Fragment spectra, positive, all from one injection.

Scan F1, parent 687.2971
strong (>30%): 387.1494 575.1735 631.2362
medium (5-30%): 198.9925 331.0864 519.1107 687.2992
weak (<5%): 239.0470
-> Precursor loses C4H8 to 631.2362. Tentative formulas, best first: C27H53NaO16P+ 0.11. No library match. Elutes at 10.0 min.

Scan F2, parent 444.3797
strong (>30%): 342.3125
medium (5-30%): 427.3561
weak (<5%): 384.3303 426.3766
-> Tentative composition C24H50N3O4+. This scan alone may not settle the call. Elutes at 9.7 min.
Assigned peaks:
342.3125 = C19H40N3O2+

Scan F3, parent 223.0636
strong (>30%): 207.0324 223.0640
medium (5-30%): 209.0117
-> Likely siloxane background ion. Elutes at 10.2 min.

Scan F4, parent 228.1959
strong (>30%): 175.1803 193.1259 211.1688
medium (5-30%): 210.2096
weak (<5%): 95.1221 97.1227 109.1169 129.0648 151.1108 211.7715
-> Tentative composition C13H26NO2+. Much of the strong signal is not assigned to this ion. Elutes at 9.7 min.

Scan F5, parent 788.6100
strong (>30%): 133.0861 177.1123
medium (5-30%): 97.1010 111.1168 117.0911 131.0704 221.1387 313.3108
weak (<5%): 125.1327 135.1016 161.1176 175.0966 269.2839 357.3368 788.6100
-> [M+NH4]+ of C40H82O13; a weak lead is CCCCCCCCCCCCCCCCOCCOCCOCCOCCOCCOCCOCCOCCOCCOCCOCCOCCO or something close to it. Class: Organooxygen compounds. Elutes at 9.6 min.
Structure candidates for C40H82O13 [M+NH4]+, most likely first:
0.58 CCCCCCCCCCCCCCCCOCCOCCOCCOCCOCCOCCOCCOCCOCCOCCOCCOCCO
0.04 CCCCCCCCC(CCCCCC)COCCOCCOCCOCCOCCOCCOCCOCCOCCOCCOCCOCCO
0.38 other
Assigned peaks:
97.1010 = C7H13+
111.1168 = C8H15+
117.0911 = C6H13O2+
131.0704 = C6H11O3+
133.0861 = C6H13O3+
175.0966 = C8H15O4+
177.1123 = C8H17O4+
221.1387 = C10H21O5+
313.3108 = C20H41O2+
788.6100 = C40H86NO13+ (precursor)

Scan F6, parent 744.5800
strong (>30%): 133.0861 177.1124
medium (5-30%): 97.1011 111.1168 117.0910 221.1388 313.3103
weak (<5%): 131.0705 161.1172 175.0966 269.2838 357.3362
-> [M+NH4]+ of C38H78O12; a weak lead is CCCCCCCCCCCCCCCCOCCOCCOCCOCCOCCOCCOCCOCCOCCOCCOCCO or something close to it. Class: Organooxygen compounds. Elutes at 9.8 min.
Structure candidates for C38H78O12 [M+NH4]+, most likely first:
0.62 CCCCCCCCCCCCCCCCOCCOCCOCCOCCOCCOCCOCCOCCOCCOCCOCCO
0.38 other
Assigned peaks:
97.1011 = C7H13+
111.1168 = C8H15+
117.0910 = C6H13O2+
131.0705 = C6H11O3+
133.0861 = C6H13O3+
177.1124 = C8H17O4+
221.1388 = C10H21O5+
313.3103 = C20H41O2+

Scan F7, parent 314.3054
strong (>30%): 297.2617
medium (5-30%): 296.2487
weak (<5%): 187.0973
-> Ion formula C19H40NO2+; adduct and structure open. Much of the strong signal is not assigned to this ion. Elutes at 9.8 min.

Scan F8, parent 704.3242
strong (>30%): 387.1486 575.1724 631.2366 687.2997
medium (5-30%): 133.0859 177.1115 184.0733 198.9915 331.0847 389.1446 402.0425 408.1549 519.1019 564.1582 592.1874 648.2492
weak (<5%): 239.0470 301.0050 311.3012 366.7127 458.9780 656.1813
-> Precursor loses NH3 to 687.2997. Fragments with one fitting formula: 133.0859 C6H13O3+. No confident formula. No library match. Elutes at 9.9 min.

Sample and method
Sample origin: Homo sapiens
Acquired on: LTQ Velos ETD
This injection: clinical group: reference population, no known metabolic disease; material: cerebrospinal fluid; method: LC-MS/MS lipidomics, positive mode
Title: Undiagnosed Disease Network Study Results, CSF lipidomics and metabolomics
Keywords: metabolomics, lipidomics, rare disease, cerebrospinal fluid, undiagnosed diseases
